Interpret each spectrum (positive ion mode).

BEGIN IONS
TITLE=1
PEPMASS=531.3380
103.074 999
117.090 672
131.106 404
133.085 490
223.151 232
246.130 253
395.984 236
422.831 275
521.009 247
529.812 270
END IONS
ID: Not annotated. Retention 320 s.

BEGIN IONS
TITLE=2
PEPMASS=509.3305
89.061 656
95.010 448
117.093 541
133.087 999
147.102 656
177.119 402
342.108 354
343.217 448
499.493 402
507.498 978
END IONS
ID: Fragments with one fitting formula: 117.093 C6H13O2+, 89.061 C4H9O2+. Possible markers: 89.061 (polyethylene glycol unit). Retention 320 s.

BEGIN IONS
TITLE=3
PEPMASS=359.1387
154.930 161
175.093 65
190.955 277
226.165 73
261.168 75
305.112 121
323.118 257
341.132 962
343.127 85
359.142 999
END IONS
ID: Neutral losses: 2 H2O to 323.118. Retention 321 s.

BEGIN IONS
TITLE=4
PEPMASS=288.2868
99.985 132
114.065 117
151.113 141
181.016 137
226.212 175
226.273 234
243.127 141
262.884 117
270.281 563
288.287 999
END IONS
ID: Best ion formula, uncertain: C17H38NO2+. This scan alone may not settle the call. Retention 321 s.

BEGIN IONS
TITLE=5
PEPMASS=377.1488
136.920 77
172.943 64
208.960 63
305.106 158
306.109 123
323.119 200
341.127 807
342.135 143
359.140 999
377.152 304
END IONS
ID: Best ion formula, uncertain: C22H21N2O4+. This scan alone may not settle the call. Retention 322 s.
Structure candidates for C22H20N2O4 [M+H]+, most likely first: 2,5-bis(4-methylanilino)terephthalic acid, Cc1ccc(Nc2cc(C(=O)O)c(Nc3ccc(C)cc3)cc2C(=O)O)cc1: 24% | 2,5-bis(2-methylanilino)terephthalic acid, Cc1ccccc1Nc1cc(C(=O)O)c(Nc2ccccc2C)cc1C(=O)O: 6% | none of these: 70%

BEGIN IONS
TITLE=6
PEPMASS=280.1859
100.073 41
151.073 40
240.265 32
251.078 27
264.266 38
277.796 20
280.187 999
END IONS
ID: Best ion formula, uncertain: C14H27NNaO3+. Another ion of the same compound would help confirm this. Retention 326 s.

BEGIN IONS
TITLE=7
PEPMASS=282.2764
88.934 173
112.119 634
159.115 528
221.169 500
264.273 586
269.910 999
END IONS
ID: Best ion formula, uncertain: C18H36NO+. This scan alone may not settle the call. Retention 328 s.

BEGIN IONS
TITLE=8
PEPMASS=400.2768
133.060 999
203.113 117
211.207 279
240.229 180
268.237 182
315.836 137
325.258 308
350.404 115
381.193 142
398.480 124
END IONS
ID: Best ion formula, uncertain: C20H38N3O5+. This scan alone may not settle the call. Retention 332 s.
Structure candidates for C20H37N3O5 [M+H]+, most likely first: CCCCCCCCCCCCCC(=O)NCC(=O)NC(CC(N)=O)C(=O)O: 24% | CCCCCCCCCCCCCC(=O)NCC(=O)NCC(=O)NCC(=O)O: 8% | none of these: 68%

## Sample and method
Organism: Homo sapiens
MS platform: maXis
This injection: extract: ethanol-water 1:1; material: facial skin swab; clinical group: healthy; method: C18 reverse phase, ESI positive, maXis
Data set: Shiseido skin samples
Keywords: skin, beauty products
Accession: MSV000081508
